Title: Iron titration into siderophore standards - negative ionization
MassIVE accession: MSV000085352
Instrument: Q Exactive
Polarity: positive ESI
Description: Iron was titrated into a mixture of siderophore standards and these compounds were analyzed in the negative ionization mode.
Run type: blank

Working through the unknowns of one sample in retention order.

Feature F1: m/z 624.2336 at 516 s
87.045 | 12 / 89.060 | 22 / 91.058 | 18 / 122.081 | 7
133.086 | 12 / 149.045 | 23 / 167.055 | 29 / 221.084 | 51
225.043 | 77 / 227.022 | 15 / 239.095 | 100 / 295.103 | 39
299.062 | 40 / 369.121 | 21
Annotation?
Likely siloxane background ion.

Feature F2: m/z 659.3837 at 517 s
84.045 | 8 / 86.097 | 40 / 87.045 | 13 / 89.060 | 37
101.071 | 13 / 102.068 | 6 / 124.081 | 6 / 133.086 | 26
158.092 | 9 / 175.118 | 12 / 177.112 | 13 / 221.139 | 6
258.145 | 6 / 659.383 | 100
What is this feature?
By mass alone: 158.092 C6H12N3O2+, 101.071 C4H9N2O+, 89.060 C4H9O2+, 87.045 C4H7O2+, 86.097 C5H12N+, 84.045 C4H6NO+. Often a marker: 89.060 (polyethylene glycol unit), 86.097 (leucine or isoleucine immonium), 84.045 (glutamate or glutamine fragment); isomers are possible. Formula: undetermined. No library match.

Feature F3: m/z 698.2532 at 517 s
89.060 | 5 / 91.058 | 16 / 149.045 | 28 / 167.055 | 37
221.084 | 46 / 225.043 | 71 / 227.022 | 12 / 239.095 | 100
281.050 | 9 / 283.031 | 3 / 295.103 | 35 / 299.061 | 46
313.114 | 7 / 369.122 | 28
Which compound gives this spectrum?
Likely siloxane background ion.

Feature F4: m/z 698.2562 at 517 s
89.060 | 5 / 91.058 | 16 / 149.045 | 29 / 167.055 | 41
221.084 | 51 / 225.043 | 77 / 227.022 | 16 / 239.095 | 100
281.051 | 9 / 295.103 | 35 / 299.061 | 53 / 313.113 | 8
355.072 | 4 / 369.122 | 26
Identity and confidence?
Likely siloxane background ion.

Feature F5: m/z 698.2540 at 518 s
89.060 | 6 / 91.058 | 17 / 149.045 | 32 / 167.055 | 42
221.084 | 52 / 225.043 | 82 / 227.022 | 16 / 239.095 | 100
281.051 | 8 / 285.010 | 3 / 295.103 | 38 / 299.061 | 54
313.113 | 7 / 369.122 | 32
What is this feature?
Likely siloxane background ion.

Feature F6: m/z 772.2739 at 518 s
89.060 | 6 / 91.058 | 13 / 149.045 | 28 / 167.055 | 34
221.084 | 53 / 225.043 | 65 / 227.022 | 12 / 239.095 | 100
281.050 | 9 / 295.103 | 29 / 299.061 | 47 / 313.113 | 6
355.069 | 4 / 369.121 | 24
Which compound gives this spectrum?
Likely siloxane background ion.

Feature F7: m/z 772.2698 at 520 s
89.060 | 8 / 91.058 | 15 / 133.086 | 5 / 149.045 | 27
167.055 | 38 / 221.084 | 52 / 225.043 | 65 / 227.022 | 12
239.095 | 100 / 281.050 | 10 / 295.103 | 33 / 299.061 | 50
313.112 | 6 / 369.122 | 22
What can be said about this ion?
Likely siloxane background ion.

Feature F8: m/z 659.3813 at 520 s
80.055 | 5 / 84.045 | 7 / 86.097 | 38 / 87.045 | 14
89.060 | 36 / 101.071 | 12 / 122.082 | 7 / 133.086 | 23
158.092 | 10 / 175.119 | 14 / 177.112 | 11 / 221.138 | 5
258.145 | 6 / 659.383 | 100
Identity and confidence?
By mass alone: 158.092 C6H12N3O2+, 133.086 C6H13O3+, 122.082 C4H12NO3+, 101.071 C4H9N2O+, 89.060 C4H9O2+, 87.045 C4H7O2+, 86.097 C5H12N+, 84.045 C4H6NO+. Often a marker: 133.086 (polyethylene glycol unit), 89.060 (polyethylene glycol unit), 86.097 (leucine or isoleucine immonium); isomers are possible. Formula: undetermined. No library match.

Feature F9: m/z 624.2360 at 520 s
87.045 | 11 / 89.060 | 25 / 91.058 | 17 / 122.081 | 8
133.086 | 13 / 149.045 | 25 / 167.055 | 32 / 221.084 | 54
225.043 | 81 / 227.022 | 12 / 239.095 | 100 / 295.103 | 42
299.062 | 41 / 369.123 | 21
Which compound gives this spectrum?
Likely siloxane background ion.

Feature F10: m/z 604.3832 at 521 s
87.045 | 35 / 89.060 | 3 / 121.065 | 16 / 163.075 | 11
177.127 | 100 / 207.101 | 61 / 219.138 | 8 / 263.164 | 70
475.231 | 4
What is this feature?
Likely Cc1cc(CCC(=O)OCCOCCOCCOC(=O)CCc2cc(C)c(O)c(C(C)(C)C)c2)cc(C(C)(C)C)c1O (C34H50O8, [M+NH4]+). Likely class: Benzene and substituted derivatives.
Assigned peaks: 87.045 C4H7O2+ | 121.065 C8H9O+ | 163.075 C10H11O2+ | 177.127 C12H17O+ (piece *Cc1cc(C)c(O)c(C(C)(C)C)c1) | 207.101 C12H15O3+ | 219.138 C14H19O2+ (piece *C(=O)CCc1cc(C)c(O)c(C(C)(C)C)c1) | 263.164 C16H23O3+ (piece *CCOC(=O)CCc1cc(C)c(O)c(C(C)(C)C)c1)
Ranked candidates for C34H50O8 [M+NH4]+: Cc1cc(CCC(=O)OCCOCCOCCOC(=O)CCc2cc(C)c(O)c(C(C)(C)C)c2)cc(C(C)(C)C)c1O: 85% | none of these: 15%

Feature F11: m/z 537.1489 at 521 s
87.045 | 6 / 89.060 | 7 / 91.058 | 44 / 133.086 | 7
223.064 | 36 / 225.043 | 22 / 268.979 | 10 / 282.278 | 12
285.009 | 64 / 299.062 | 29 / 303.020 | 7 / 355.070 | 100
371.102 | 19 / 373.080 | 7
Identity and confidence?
Likely siloxane background ion.

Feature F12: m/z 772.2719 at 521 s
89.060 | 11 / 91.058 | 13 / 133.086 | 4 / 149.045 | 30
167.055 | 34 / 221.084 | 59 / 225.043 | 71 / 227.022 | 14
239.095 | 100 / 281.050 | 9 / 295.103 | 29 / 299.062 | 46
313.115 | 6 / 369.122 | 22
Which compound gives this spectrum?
Likely siloxane background ion.

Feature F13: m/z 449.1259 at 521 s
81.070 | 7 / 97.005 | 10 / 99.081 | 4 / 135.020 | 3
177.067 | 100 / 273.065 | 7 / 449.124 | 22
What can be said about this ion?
[M+H]+ of C15H31O9P3; best candidate, uncertain: CCC1(COP(C)(=O)OCC2(CC)COP(C)(=O)OC2)COP(C)(=O)OC1. Likely class: Organic phosphonic acids and derivatives.
Assigned peaks: 81.070 C6H9+ | 97.005 CH6O3P+ | 99.081 C6H11O+ | 177.067 C7H14O3P+ | 273.065 C8H19O6P2+ (loss of C7H13O3P) | 449.124 precursor
Ranked candidates for C15H31O9P3 [M+H]+: CCC1(COP(C)(=O)OCC2(CC)COP(C)(=O)OC2)COP(C)(=O)OC1: 68% | none of these: 32%

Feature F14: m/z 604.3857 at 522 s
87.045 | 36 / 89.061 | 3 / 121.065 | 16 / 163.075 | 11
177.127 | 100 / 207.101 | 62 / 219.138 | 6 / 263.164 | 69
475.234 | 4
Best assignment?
Likely Cc1cc(CCC(=O)OCCOCCOCCOC(=O)CCc2cc(C)c(O)c(C(C)(C)C)c2)cc(C(C)(C)C)c1O (C34H50O8, [M+NH4]+). Likely class: Benzene and substituted derivatives.
Assigned peaks: 87.045 C4H7O2+ | 121.065 C8H9O+ | 163.075 C10H11O2+ | 177.127 C12H17O+ (piece *Cc1cc(C)c(O)c(C(C)(C)C)c1) | 207.101 C12H15O3+ | 219.138 C14H19O2+ (piece *C(=O)CCc1cc(C)c(O)c(C(C)(C)C)c1) | 263.164 C16H23O3+ (piece *CCOC(=O)CCc1cc(C)c(O)c(C(C)(C)C)c1) | 475.234 C26H35O8+ (loss of C8H19N)
Ranked candidates for C34H50O8 [M+NH4]+: Cc1cc(CCC(=O)OCCOCCOCCOC(=O)CCc2cc(C)c(O)c(C(C)(C)C)c2)cc(C(C)(C)C)c1O: 85% | none of these: 15%

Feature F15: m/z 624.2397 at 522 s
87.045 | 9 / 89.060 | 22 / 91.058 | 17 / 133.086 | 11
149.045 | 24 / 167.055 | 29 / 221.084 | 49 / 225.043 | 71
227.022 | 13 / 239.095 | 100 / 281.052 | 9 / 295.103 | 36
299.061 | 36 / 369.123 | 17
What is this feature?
Likely siloxane background ion.

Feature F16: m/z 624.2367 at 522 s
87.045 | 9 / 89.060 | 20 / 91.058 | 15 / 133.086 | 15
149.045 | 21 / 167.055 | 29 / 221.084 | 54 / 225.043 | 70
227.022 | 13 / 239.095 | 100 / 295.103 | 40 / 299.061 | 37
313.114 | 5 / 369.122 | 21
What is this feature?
Likely siloxane background ion.

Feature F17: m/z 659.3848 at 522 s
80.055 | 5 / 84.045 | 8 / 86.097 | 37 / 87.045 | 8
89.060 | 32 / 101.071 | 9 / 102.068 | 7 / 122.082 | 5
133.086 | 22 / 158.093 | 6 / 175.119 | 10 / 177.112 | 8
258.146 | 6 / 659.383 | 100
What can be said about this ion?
By mass alone: 158.093 C6H12N3O2+, 133.086 C6H13O3+, 122.082 C4H12NO3+, 101.071 C4H9N2O+, 89.060 C4H9O2+, 87.045 C4H7O2+, 86.097 C5H12N+, 84.045 C4H6NO+. Often a marker: 133.086 (polyethylene glycol unit), 89.060 (polyethylene glycol unit), 86.097 (leucine or isoleucine immonium); isomers are possible. Formula candidates: C31H55N4O11+, score 0.12. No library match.

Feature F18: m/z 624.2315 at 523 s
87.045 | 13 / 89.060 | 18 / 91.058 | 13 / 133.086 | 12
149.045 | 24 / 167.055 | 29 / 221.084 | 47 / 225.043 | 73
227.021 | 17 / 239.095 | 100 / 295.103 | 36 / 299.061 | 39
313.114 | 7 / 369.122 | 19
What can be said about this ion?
Likely siloxane background ion.

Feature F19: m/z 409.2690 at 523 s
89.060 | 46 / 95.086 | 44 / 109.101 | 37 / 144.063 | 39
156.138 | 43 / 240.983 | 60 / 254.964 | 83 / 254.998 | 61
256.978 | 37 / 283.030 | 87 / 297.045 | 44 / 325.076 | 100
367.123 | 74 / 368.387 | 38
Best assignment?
By mass alone: 156.138 C9H18NO+, 109.101 C8H13+, 95.086 C7H11+, 89.060 C4H9O2+. Often a marker: 89.060 (polyethylene glycol unit); isomers are possible. Formula: undetermined. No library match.

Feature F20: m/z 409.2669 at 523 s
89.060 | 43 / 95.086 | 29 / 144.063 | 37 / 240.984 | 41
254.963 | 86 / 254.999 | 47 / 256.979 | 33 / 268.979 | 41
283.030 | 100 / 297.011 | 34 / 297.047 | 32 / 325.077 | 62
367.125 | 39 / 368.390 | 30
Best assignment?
By mass alone: 95.086 C7H11+, 89.060 C4H9O2+. Often a marker: 89.060 (polyethylene glycol unit); isomers are possible. Formula: undetermined. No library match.

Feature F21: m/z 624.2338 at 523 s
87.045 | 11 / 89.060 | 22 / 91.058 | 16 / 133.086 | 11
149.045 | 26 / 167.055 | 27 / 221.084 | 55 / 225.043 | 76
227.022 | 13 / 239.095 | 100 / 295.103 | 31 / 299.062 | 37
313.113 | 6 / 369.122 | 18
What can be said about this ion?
Likely siloxane background ion.

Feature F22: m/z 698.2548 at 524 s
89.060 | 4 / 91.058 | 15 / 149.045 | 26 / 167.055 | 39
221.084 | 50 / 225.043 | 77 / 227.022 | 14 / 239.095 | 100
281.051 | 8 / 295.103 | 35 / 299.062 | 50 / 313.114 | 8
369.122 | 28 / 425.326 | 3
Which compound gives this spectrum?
Likely siloxane background ion.

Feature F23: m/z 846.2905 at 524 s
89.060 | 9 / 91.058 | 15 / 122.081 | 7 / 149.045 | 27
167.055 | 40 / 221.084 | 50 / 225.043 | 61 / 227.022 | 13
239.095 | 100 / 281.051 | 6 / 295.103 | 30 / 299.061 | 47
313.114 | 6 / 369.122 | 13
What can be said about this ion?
Likely siloxane background ion.

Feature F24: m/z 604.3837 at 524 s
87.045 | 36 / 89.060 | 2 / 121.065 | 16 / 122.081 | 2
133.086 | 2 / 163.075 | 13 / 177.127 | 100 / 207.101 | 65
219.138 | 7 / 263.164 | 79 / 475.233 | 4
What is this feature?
Likely Cc1cc(CCC(=O)OCCOCCOCCOC(=O)CCc2cc(C)c(O)c(C(C)(C)C)c2)cc(C(C)(C)C)c1O (C34H50O8, [M+NH4]+). Likely class: Benzene and substituted derivatives.
Assigned peaks: 87.045 C4H7O2+ | 121.065 C8H9O+ | 163.075 C10H11O2+ | 177.127 C12H17O+ (piece *Cc1cc(C)c(O)c(C(C)(C)C)c1) | 207.101 C12H15O3+ | 219.138 C14H19O2+ (piece *C(=O)CCc1cc(C)c(O)c(C(C)(C)C)c1) | 263.164 C16H23O3+ (piece *CCOC(=O)CCc1cc(C)c(O)c(C(C)(C)C)c1) | 475.233 C26H35O8+ (loss of C8H19N)
Ranked candidates for C34H50O8 [M+NH4]+: Cc1cc(CCC(=O)OCCOCCOCCOC(=O)CCc2cc(C)c(O)c(C(C)(C)C)c2)cc(C(C)(C)C)c1O: 85% | none of these: 15%

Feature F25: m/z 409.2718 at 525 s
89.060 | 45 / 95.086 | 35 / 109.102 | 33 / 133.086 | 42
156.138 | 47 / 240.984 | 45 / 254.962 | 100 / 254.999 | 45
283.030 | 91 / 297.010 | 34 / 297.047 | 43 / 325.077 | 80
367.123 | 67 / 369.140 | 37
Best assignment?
Ion formula probably C22H42KO4+. Another ion of the same compound would help confirm this. Much of the strong signal is not assigned to this ion.

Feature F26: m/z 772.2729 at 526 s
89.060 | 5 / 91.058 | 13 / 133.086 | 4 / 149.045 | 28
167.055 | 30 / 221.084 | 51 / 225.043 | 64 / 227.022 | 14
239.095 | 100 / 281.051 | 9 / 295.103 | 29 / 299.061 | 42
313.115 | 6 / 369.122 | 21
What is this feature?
Likely siloxane background ion.

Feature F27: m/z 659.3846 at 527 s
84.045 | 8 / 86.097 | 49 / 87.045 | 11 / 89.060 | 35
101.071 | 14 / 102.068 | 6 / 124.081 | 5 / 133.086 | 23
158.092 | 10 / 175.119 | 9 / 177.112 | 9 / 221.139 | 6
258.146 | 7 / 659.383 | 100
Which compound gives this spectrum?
By mass alone: 158.092 C6H12N3O2+, 101.071 C4H9N2O+, 89.060 C4H9O2+, 87.045 C4H7O2+, 86.097 C5H12N+, 84.045 C4H6NO+. Often a marker: 89.060 (polyethylene glycol unit), 86.097 (leucine or isoleucine immonium), 84.045 (glutamate or glutamine fragment); isomers are possible. Formula: undetermined. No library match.

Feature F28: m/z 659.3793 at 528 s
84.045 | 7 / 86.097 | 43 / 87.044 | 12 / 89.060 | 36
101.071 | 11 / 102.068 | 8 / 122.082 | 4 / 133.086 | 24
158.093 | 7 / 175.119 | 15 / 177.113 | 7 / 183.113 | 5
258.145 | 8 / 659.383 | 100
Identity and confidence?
By mass alone: 158.093 C6H12N3O2+, 122.082 C4H12NO3+, 101.071 C4H9N2O+, 89.060 C4H9O2+, 87.044 C4H7O2+, 86.097 C5H12N+, 84.045 C4H6NO+. Often a marker: 89.060 (polyethylene glycol unit), 86.097 (leucine or isoleucine immonium), 84.045 (glutamate or glutamine fragment); isomers are possible. Formula: undetermined. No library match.

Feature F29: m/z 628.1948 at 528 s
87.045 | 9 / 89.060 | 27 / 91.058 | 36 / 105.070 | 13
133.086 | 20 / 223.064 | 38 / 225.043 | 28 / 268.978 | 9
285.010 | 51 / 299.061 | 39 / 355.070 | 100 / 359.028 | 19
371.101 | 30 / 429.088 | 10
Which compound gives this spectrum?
Likely siloxane background ion.
